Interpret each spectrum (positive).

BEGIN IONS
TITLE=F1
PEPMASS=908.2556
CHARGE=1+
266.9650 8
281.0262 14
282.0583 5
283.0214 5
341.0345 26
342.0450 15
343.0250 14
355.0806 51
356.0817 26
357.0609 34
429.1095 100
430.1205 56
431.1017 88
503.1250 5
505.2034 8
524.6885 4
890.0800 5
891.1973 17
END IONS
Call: Likely siloxane background ion. This scan alone may not settle the call. Retention time: 3983 s.

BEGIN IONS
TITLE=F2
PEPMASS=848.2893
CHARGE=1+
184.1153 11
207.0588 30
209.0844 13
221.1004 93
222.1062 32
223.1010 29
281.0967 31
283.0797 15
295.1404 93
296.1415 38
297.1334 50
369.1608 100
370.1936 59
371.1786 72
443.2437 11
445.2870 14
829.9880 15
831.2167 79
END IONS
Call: Likely siloxane background ion. This scan alone may not settle the call. Retention time: 3984 s.

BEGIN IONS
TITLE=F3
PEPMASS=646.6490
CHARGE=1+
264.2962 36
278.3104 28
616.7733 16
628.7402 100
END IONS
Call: The ion is C43H84NO2+. This scan alone may not settle the call. Much of the strong signal is not assigned to this ion. Retention time: 3993 s.

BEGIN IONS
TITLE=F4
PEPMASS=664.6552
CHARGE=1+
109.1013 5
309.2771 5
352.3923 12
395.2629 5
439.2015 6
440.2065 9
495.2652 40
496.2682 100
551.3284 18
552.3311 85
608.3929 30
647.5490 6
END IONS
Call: Best ion formula, uncertain: C43H86NO3+. Much of the strong signal is not assigned to this ion. Retention time: 3999 s.

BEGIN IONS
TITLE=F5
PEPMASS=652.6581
266.2843 19 C18H36N+
284.2950 50 C18H38NO+
302.3056 31 C18H40NO2+
368.3890 14 C24H50NO+
616.6384 10 C42H82NO+ loss of 2 H2O
634.6498 100 C42H84NO2+ loss of H2O
END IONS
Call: Ion C42H86NO3+, likely [M+H]+ of C42H85NO3; structure open. This scan alone may not settle the call. Retention time: 4000 s.

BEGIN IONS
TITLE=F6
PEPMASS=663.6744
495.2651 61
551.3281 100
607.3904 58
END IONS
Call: Best ion formula, uncertain: C43H87N2O2+. Another ion of the same compound would help confirm this. Much of the strong signal is not assigned to this ion. Retention time: 4000 s.

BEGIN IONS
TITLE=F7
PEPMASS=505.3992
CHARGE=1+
95.0856 28 C7H11+
96.0808 20 C6H10N+
97.1011 21 C7H13+
107.0855 18 C8H11+
109.1011 39 C8H13+
110.0963 14 C7H12N+
111.1167 27 C8H15+
121.1010 25 C9H13+
123.1169 39 C9H15+
137.1327 19 C10H17+
151.1482 18 C11H19+
163.1481 14 C12H19+
165.1637 13 C12H21+
180.1745 100 C12H22N+
181.1779 25
208.2058 14 C14H26N+
236.2368 44 C16H30N+
237.2400 13
END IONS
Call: Best ion formula, uncertain: C30H53N2O4+. This scan alone may not settle the call. Retention time: 4005 s.

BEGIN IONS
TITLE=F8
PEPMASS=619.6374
95.0855 18 C7H11+
97.1011 17 C7H13+
109.1011 28 C8H13+
111.1167 15 C8H15+
121.1011 8 C9H13+
123.1168 25 C9H15+
125.0961 6 C8H13O+
125.1322 9 C9H17+
129.0910 9 C7H13O2+
137.1323 16 C10H17+
149.1323 11 C11H17+
151.1479 7 C11H19+
163.1481 8 C12H19+
165.1629 6 C12H21+
264.2675 6
563.4982 7
601.6291 12 C42H81O+ loss of H2O
619.6426 100 C42H83O2+ precursor
END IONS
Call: Ion C42H83O2+, likely [M+H]+ of C42H82O2; structure open. This scan alone may not settle the call. Retention time: 4010 s.

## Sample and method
Source: Homo sapiens
Instrument: LTQ Orbitrap Velos
Preparation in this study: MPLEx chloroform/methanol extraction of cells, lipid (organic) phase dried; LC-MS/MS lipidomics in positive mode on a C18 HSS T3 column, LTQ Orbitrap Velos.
Run details: material: primary lung fibroblasts; method: lipidomics LC-MS/MS, HSST3 column, positive mode; treatment: mock infection (control); time: 36 h
Dataset: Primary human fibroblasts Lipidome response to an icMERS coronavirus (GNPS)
